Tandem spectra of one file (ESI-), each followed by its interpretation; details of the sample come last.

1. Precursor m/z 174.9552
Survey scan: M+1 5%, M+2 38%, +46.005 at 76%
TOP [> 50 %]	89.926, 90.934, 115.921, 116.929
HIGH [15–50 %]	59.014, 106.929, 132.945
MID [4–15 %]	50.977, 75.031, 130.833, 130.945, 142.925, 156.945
Reads as inorganic or metal-containing ion. RT = 5.4 min Collision energy 40.

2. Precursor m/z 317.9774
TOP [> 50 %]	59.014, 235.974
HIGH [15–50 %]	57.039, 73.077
Reads as salt cluster ion (C6H11NO8PNaK-). RT = 5.4 min Collision energy 40.

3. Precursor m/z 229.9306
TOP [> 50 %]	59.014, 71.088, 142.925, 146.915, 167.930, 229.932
Reads as inorganic or metal-containing ion. RT = 5.4 min Collision energy 40.

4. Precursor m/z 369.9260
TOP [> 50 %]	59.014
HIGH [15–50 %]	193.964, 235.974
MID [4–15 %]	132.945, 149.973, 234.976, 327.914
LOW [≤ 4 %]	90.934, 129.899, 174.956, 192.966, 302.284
Reads as inorganic or metal-containing ion. RT = 5.4 min Collision energy 40.

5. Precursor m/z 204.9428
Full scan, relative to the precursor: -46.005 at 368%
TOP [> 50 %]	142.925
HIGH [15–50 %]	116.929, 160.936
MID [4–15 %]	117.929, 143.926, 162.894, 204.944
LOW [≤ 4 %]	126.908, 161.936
Reads as inorganic or metal-containing ion. RT = 5.4 min Collision energy 40.

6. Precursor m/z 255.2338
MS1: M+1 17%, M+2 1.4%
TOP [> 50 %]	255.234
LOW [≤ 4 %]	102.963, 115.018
Ion formula C16H31O2-; adduct and structure open. This scan alone may not settle the call. RT = 5.4 min Collision energy 40.

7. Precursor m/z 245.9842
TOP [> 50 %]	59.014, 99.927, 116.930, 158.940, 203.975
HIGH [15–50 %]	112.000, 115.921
Reads as inorganic or metal-containing ion. RT = 5.4 min Collision energy 40.

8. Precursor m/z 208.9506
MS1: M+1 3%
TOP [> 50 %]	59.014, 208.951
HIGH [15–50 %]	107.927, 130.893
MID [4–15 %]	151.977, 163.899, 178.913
Reads as inorganic or metal-containing ion. This scan alone may not settle the call. RT = 5.4 min Collision energy 40.

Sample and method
Sample origin: Mus musculus
Instrument: Thermo Q Exactive HF hybrid Orbitrap
Run details: genotype: wild type; material: anterior cingulate cortex; strain: C57 (wild-type control for Shank3b); sample source: Anterior Cingulate Cortex; treatment: WT; chromatography: Reversed phase; Thermo Hypersil GOLD aQ (100 x 2.1mm,1.9um)
Title: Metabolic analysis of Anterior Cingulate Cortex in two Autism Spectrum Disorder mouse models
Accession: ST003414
